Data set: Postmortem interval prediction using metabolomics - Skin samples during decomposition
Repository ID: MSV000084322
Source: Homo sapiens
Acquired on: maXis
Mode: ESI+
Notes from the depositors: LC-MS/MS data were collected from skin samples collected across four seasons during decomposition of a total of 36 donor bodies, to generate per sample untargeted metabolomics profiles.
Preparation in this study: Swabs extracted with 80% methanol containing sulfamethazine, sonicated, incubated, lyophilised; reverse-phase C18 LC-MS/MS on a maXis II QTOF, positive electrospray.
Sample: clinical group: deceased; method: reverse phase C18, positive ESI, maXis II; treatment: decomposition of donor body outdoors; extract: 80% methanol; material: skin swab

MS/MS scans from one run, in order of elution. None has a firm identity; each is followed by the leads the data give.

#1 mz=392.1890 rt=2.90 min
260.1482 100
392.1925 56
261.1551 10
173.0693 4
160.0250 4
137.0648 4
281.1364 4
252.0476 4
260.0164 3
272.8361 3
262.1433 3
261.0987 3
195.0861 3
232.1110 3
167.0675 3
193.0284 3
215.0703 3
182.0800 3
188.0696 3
Mass differences fit C5H8O4 to 260.1482. Tentative formulas, best first: C17H30NO9+, score 0.37.

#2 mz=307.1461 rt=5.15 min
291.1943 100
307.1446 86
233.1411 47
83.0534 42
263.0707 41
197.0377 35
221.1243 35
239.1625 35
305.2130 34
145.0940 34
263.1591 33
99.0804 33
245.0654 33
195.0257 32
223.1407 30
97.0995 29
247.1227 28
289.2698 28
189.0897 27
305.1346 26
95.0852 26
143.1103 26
Mass differences fit CO2 to 263.1591, C6H10O5 to 145.0940. By mass alone: 97.0995 C7H13+.

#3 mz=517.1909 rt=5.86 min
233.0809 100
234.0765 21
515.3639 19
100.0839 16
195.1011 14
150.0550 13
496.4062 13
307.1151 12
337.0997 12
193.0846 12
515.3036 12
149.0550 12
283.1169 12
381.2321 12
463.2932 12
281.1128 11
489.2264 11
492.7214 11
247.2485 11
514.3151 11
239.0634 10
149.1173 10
Mass differences fit C12H20O10 to 193.0846. By mass alone: 149.1173 C7H17O3+.

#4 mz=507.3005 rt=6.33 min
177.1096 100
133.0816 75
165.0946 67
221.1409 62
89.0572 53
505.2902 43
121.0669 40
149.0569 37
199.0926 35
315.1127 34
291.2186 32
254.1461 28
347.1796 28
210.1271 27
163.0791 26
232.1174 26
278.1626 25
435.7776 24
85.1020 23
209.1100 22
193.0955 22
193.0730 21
By mass alone: 85.1020 C6H13+.

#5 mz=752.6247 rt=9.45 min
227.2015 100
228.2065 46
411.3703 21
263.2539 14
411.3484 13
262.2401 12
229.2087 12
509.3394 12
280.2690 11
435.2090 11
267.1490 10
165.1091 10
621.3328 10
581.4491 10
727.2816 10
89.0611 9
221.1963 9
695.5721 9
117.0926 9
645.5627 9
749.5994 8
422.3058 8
By mass alone: 117.0926 C6H13O2+, 89.0611 C4H9O2+.
